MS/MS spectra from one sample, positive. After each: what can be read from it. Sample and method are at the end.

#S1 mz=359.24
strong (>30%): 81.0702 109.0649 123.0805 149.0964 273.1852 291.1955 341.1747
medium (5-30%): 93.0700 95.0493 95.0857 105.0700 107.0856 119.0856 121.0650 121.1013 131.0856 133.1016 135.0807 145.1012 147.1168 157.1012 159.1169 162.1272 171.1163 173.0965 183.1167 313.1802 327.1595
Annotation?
Low-mass fragments fit 159.1169 C12H15+, 157.1012 C12H13+, 149.0964 C10H13O+, 147.1168 C11H15+, 145.1012 C11H13+, 135.0807 C9H11O+, 133.1016 C10H13+, 131.0856 C10H11+, 123.0805 C8H11O+, 121.1013 C9H13+, 121.0650 C8H9O+, 119.0856 C9H11+, 109.0649 C7H9O+, 107.0856 C8H11+, 105.0700 C8H9+, 95.0857 C7H11+, 95.0493 C6H7O+, 93.0700 C7H9+, 81.0702 C6H9+. Observed at 8.6 min.

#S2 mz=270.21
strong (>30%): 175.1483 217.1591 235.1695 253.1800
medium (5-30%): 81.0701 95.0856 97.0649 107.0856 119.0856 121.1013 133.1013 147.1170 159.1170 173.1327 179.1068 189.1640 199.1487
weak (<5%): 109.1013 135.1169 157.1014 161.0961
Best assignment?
Unassigned. Observed at 8.7 min.

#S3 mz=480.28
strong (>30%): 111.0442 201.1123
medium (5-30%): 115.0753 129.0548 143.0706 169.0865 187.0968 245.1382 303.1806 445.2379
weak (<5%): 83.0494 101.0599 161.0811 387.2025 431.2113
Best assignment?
Low-mass fragments fit 169.0865 C9H13O3+, 143.0706 C7H11O3+, 129.0548 C6H9O3+, 115.0753 C6H11O2+, 111.0442 C6H7O2+. Observed at 8.9 min.

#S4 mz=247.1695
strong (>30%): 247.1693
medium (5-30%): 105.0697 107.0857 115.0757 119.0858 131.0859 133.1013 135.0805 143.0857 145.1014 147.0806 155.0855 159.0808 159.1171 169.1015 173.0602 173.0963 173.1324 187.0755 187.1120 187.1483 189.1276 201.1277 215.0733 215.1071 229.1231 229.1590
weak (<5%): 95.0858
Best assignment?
Low-mass fragments fit 173.1324 C13H17+, 159.1171 C12H15+, 145.1014 C11H13+, 143.0857 C11H11+, 135.0805 C9H11O+, 133.1013 C10H13+, 131.0859 C10H11+, 119.0858 C9H11+, 115.0757 C6H11O2+, 107.0857 C8H11+, 105.0697 C8H9+, 95.0858 C7H11+. Observed at 8.8 min.

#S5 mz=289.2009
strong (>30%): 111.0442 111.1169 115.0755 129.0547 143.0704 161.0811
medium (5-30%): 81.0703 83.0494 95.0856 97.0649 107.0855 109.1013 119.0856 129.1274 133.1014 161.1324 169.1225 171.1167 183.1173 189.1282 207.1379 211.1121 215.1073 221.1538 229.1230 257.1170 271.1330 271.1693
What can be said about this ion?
Low-mass fragments fit 169.1225 C10H17O2+, 161.0811 C7H13O4+, 143.0704 C7H11O3+, 129.1274 C8H17O+, 129.0547 C6H9O3+, 115.0755 C6H11O2+, 111.1169 C8H15+, 109.1013 C8H13+, 97.0649 C6H9O+, 95.0856 C7H11+, 83.0494 C5H7O+, 81.0703 C6H9+. Observed at 8.8 min.

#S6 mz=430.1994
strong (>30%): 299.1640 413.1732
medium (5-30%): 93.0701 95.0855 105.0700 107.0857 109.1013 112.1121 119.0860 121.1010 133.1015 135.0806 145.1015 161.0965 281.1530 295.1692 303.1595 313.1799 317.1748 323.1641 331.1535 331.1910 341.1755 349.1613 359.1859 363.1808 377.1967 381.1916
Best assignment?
Low-mass fragments fit 145.1015 C11H13+, 135.0806 C9H11O+, 133.1015 C10H13+, 121.1010 C9H13+, 119.0860 C9H11+, 112.1121 C7H14N+, 109.1013 C8H13+, 107.0857 C8H11+, 105.0700 C8H9+, 95.0855 C7H11+, 93.0701 C7H9+. Observed at 9.0 min.

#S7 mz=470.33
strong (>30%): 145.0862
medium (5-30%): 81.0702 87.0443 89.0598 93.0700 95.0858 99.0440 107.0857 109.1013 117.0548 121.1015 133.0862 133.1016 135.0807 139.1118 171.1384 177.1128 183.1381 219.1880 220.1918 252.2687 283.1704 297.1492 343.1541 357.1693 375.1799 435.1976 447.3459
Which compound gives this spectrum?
Low-mass fragments fit 171.1384 C10H19O2+, 145.0862 C7H13O3+, 139.1118 C9H15O+, 135.0807 C9H11O+, 133.1016 C10H13+, 133.0862 C6H13O3+, 121.1015 C9H13+, 117.0548 C5H9O3+, 109.1013 C8H13+, 107.0857 C8H11+, 99.0440 C5H7O2+, 95.0858 C7H11+, 93.0700 C7H9+, 89.0598 C4H9O2+, 87.0443 C4H7O2+, 81.0702 C6H9+. Observed at 8.5 min.

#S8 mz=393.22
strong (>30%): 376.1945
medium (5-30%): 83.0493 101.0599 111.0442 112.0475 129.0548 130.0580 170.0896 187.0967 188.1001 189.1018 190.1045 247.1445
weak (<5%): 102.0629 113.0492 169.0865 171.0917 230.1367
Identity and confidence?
Low-mass fragments fit 129.0548 C6H9O3+, 111.0442 C6H7O2+, 101.0599 C5H9O2+, 83.0493 C5H7O+. Observed at 9.0 min.

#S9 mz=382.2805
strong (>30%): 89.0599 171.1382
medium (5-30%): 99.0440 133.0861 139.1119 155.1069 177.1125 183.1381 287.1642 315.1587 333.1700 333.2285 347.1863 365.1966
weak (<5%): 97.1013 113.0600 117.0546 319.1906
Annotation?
Low-mass fragments fit 171.1382 C10H19O2+, 155.1069 C9H15O2+, 139.1119 C9H15O+, 133.0861 C6H13O3+, 99.0440 C5H7O2+, 89.0599 C4H9O2+. Observed at 8.8 min.

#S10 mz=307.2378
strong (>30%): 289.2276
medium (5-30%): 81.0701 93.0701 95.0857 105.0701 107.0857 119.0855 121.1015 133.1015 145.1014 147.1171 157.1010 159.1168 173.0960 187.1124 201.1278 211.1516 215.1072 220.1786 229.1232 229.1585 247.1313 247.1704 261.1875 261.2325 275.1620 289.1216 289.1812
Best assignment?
Low-mass fragments fit 159.1168 C12H15+, 157.1010 C12H13+, 147.1171 C11H15+, 145.1014 C11H13+, 133.1015 C10H13+, 121.1015 C9H13+, 119.0855 C9H11+, 107.0857 C8H11+, 105.0701 C8H9+, 95.0857 C7H11+, 93.0701 C7H9+, 81.0701 C6H9+. Observed at 9.0 min.

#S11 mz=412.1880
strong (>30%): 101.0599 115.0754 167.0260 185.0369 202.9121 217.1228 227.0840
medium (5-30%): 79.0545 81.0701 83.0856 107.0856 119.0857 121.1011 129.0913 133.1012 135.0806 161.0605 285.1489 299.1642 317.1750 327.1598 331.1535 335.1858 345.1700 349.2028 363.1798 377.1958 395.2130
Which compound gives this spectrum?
Low-mass fragments fit 135.0806 C9H11O+, 133.1012 C10H13+, 129.0913 C7H13O2+, 121.1011 C9H13+, 119.0857 C9H11+, 115.0754 C6H11O2+, 107.0856 C8H11+, 101.0599 C5H9O2+, 83.0856 C6H11+, 81.0701 C6H9+, 79.0545 C6H7+. Observed at 9.1 min.

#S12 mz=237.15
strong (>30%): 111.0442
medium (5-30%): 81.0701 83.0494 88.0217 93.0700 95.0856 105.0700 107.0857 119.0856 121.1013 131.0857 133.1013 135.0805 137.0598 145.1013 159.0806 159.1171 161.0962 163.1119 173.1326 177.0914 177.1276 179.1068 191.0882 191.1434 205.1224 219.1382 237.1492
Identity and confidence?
Low-mass fragments fit 173.1326 C13H17+, 163.1119 C11H15O+, 159.1171 C12H15+, 145.1013 C11H13+, 137.0598 C8H9O2+, 135.0805 C9H11O+, 133.1013 C10H13+, 131.0857 C10H11+, 121.1013 C9H13+, 119.0856 C9H11+, 111.0442 C6H7O2+, 107.0857 C8H11+, 105.0700 C8H9+, 95.0856 C7H11+, 93.0700 C7H9+, 83.0494 C5H7O+, 81.0701 C6H9+. Observed at 8.6 min.

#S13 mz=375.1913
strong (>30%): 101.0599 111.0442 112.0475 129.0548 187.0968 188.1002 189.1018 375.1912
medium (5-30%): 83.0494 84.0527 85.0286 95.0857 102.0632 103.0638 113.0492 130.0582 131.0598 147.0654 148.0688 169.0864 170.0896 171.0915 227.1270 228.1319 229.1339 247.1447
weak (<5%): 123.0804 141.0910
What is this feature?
Possibly a dimer of the ion at 188.1002. Low-mass fragments fit 171.0915 C11H11N2+, 169.0864 C9H13O3+, 147.0654 C6H11O4+, 129.0548 C6H9O3+, 111.0442 C6H7O2+, 101.0599 C5H9O2+, 95.0857 C7H11+, 85.0286 C4H5O2+, 83.0494 C5H7O+. Observed at 9.1 min.

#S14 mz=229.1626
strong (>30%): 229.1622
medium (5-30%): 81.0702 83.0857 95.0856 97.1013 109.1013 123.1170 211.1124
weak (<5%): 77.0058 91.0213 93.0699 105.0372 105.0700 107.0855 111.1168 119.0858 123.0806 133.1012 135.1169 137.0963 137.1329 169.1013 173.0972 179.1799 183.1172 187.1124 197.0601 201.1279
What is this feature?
Low-mass fragments fit 137.1329 C10H17+, 123.1170 C9H15+, 111.1168 C8H15+, 109.1013 C8H13+, 97.1013 C7H13+, 95.0856 C7H11+, 83.0857 C6H11+, 81.0702 C6H9+. Observed at 9.0 min.

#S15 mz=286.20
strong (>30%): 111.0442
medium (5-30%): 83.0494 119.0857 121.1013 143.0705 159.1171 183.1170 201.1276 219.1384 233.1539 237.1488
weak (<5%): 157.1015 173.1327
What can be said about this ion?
Low-mass fragments fit 143.0705 C7H11O3+, 121.1013 C9H13+, 111.0442 C6H7O2+, 83.0494 C5H7O+. Observed at 8.6 min.

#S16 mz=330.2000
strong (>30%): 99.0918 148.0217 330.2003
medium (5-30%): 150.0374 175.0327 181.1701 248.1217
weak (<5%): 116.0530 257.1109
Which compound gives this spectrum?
Low-mass fragments fit 99.0918 C5H11N2+. Observed at 8.4 min.

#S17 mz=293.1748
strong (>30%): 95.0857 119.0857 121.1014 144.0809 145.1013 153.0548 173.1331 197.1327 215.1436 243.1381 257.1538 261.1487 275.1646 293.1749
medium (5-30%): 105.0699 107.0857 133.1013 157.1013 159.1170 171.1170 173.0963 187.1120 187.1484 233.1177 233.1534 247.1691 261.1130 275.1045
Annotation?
Low-mass fragments fit 173.1331 C13H17+, 171.1170 C13H15+, 159.1170 C12H15+, 157.1013 C12H13+, 153.0548 C8H9O3+, 145.1013 C11H13+, 144.0809 C10H10N+, 133.1013 C10H13+, 121.1014 C9H13+, 119.0857 C9H11+, 107.0857 C8H11+, 105.0699 C8H9+, 95.0857 C7H11+. Observed at 8.9 min.

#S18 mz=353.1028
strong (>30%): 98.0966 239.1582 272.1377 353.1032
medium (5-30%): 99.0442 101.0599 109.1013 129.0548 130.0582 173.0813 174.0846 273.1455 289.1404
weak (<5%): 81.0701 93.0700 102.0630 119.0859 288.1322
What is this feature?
Low-mass fragments fit 173.0813 C8H13O4+, 129.0548 C6H9O3+, 109.1013 C8H13+, 101.0599 C5H9O2+, 99.0442 C5H7O2+, 98.0966 C6H12N+. Observed at 8.7 min.

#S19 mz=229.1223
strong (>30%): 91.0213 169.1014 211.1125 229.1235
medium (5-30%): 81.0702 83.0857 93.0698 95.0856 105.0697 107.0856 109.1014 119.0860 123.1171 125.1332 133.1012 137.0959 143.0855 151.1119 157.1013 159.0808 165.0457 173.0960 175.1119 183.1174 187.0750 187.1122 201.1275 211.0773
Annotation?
Low-mass fragments fit 169.1014 C13H13+, 157.1013 C12H13+, 151.1119 C10H15O+, 143.0855 C11H11+, 137.0959 C9H13O+, 133.1012 C10H13+, 123.1171 C9H15+, 119.0860 C9H11+, 109.1014 C8H13+, 107.0856 C8H11+, 105.0697 C8H9+, 95.0856 C7H11+, 93.0698 C7H9+, 83.0857 C6H11+, 81.0702 C6H9+. Observed at 8.4 min.

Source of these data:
Source given for the study: environmental samples
MS platform: Q Exactive
Setting: coral reef, Moorea
Extract: solid-phase extraction (PPL)
Material: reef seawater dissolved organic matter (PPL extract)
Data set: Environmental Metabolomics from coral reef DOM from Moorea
